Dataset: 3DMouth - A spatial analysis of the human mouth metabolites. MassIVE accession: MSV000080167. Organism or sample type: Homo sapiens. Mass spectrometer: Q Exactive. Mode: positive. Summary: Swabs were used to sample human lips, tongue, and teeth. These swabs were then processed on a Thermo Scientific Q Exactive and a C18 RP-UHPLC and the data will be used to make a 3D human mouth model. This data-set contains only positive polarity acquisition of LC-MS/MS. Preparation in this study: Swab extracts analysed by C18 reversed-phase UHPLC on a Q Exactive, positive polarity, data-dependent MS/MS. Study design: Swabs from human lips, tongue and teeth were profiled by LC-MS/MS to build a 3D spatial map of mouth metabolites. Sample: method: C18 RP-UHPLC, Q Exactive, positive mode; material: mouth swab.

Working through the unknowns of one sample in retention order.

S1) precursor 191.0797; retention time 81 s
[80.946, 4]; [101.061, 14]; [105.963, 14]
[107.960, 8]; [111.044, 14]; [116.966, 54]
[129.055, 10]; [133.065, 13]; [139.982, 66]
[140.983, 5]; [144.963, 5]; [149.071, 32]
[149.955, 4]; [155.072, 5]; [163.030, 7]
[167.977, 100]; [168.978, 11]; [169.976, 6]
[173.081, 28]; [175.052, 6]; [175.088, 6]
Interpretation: Likely inorganic or metal-containing ion. A better scan would help confirm this.

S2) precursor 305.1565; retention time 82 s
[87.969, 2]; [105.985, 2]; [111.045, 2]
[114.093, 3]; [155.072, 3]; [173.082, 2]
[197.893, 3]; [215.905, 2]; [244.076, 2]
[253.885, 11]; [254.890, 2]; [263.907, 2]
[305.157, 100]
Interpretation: The ion is C12H26NaO7+. Another ion of the same compound would help confirm this.

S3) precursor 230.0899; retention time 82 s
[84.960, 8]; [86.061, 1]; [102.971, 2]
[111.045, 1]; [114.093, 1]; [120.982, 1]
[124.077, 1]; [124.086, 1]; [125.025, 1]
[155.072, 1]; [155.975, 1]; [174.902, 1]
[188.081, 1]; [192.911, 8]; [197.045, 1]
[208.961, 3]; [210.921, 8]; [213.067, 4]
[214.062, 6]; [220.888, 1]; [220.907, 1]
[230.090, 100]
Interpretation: The ion is C10H13N3NaO2+. Another ion of the same compound would help confirm this.

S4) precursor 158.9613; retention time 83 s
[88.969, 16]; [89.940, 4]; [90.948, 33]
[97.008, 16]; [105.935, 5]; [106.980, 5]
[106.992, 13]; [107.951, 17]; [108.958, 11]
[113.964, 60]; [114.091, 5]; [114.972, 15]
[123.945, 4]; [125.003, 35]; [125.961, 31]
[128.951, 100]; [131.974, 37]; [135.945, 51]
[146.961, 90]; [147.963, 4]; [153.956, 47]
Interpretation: Likely inorganic or metal-containing ion.

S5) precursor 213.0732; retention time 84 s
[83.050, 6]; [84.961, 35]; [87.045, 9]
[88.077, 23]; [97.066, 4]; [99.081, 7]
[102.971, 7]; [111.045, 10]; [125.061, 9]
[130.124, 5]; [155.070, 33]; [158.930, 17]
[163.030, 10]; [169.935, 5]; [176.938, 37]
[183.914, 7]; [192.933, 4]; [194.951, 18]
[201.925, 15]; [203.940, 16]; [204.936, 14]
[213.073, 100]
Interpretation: Tentative composition C8H14NaO5+. A better scan would help confirm this.

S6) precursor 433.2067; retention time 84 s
[83.050, 7] = C5H7O+; [111.044, 14] = C6H7O2+; [127.075, 5] = C7H11O2+
[129.055, 5] = C6H9O3+; [155.070, 100]; [156.073, 10]
[173.081, 21] = C8H13O4+; [217.107, 15] = C10H17O5+; [389.180, 8] = C18H29O9+ (loss of C2H4O)
[433.206, 32] = precursor
Interpretation: Tentatively 1,4,7,14,17,20-hexaoxacyclohexacosane-8,13,21,26-tetrone, O=C1CCCCC(=O)OCCOCCOC(=O)CCCCC(=O)OCCOCCO1 (C20H32O10, [M+H]+).
Possible structures for C20H32O10 [M+H]+ (probability): 1,4,7,14,17,20-hexaoxacyclohexacosane-8,13,21,26-tetrone, O=C1CCCCC(=O)OCCOCCOC(=O)CCCCC(=O)OCCOCCO1, p=67% | something else, p=33%

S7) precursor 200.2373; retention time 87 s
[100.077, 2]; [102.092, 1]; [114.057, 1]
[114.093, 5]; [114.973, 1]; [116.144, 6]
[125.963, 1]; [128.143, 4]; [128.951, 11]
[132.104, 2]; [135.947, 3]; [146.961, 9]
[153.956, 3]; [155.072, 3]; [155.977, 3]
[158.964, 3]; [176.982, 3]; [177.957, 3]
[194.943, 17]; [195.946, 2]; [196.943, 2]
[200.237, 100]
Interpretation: Tentative composition C13H30N+. A better scan would help confirm this.

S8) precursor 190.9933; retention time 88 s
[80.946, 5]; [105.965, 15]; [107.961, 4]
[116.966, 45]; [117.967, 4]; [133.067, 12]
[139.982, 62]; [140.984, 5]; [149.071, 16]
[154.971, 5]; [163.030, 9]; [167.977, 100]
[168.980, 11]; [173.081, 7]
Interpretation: Likely inorganic or metal-containing ion.
